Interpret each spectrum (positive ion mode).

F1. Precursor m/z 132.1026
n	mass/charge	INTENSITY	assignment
1	69.0721	12
2	70.0665	5	C4H8N+
3	73.0671	10
4	86.0970	100	C5H12N+
5	109.0401	7
Assignment: Tentatively Leucine, CC(C)CC(N)C(=O)O or a related isomer (C6H13NO2, [M+H]+). Estimated probability 0.51. Elutes at 24 s.
Candidates for C6H13NO2 [M+H]+, with the chance of each: Leucine, CC(C)CC(N)C(=O)O, p=0.51 | Isoleucine, CCC(C)C(N)C(=O)O, p=0.08 | other, p=0.41

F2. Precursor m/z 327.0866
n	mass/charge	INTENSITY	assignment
1	107.0502	5	C7H7O+
2	123.0440	17
3	131.0068	6
4	137.0610	5
5	145.0655	10	C10H9O+
6	155.0457	5
7	157.1011	5
8	178.0851	7
9	183.0864	5
10	189.0674	6
11	208.0846	5
12	217.0709	5
13	219.0793	12
14	221.0151	6
15	235.0759	26	C16H11O2+
16	239.0230	5
17	247.0754	5	C17H11O2+
18	251.0727	7	C16H11O3+
19	253.0878	13	C16H13O3+
20	263.0715	100	C17H11O3+
21	264.0719	18
22	265.0829	6
23	279.0708	5
24	280.0674	5
25	281.0813	21	C17H13O4+
26	282.0851	6
27	286.9710	5
28	309.0758	6	C18H13O5+
Assignment: Likely formula C18H14O6 ([M+H]+, ion C18H15O6+). Estimated probability 0.81. Elutes at 181 s.

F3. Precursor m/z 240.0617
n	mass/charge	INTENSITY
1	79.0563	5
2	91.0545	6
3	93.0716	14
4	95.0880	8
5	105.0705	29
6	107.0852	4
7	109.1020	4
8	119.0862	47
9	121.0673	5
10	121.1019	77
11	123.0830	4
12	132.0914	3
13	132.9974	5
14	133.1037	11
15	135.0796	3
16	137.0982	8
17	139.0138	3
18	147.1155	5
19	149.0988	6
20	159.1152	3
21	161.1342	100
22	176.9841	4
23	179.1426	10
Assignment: Fragments with one fitting formula: 105.0705 C8H9+. Formula: undetermined. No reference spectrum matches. Elutes at 198 s.

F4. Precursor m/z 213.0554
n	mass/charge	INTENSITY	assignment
1	115.0552	31	C9H7+
2	116.0572	3
3	128.0621	8
4	129.0705	3
5	139.0547	10	C11H7+
6	141.0706	100	C11H9+
7	142.0733	11
8	155.0602	2
9	157.0656	17	C11H9O+
10	167.0495	6	C12H7O+
11	168.0567	13
12	169.0649	30	C12H9O+
13	170.0674	4
14	184.0515	5
15	195.0442	3
16	213.0553	41	C13H9O3+ (precursor)
Assignment: [M+H]+ of C13H8O3, probably urolithin B, O=c1oc2cc(O)ccc2c2ccccc12. Class: Coumarins and derivatives. Estimated probability 0.84. Elutes at 274 s.
Candidates for C13H8O3 [M+H]+, with the chance of each: urolithin B, O=c1oc2cc(O)ccc2c2ccccc12, p=0.84 | 4-hydroxybenzo[c]chromen-6-one, O=c1oc2c(O)cccc2c2ccccc12, p=0.04 | other, p=0.12

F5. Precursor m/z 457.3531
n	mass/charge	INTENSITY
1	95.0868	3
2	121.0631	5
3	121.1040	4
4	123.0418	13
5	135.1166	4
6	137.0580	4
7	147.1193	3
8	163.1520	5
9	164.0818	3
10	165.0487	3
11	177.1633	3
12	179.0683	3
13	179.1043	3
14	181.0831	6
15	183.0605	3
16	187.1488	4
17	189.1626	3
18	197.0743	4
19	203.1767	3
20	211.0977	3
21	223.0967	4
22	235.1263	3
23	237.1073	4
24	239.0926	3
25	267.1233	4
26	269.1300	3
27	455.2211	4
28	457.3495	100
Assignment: Fragments with one fitting formula: 95.0868 C7H11+. Formula: undetermined. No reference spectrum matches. Elutes at 472 s.

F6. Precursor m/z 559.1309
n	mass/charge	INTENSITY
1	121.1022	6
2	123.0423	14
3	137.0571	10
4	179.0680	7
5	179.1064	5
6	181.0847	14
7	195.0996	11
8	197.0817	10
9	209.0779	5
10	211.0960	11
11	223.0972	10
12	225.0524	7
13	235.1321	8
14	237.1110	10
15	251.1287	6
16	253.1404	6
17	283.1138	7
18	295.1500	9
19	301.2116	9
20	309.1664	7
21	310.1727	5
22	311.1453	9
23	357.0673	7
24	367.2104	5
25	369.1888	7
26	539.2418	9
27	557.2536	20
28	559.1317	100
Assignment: Fragments with one fitting formula: 121.1022 C9H13+. Formula: undetermined. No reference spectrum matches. Elutes at 497 s.

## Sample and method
Species: Rhinoceros unicornis
MS platform: maXis
Study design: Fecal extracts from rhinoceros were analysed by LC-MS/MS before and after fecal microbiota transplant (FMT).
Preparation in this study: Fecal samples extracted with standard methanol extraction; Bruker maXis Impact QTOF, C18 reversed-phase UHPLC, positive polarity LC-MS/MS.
Sample metadata: material: feces; method: maXis C18 UHPLC positive; extract: methanol
Title: SD Zoo - Rhino FMT - Maxis
Accession: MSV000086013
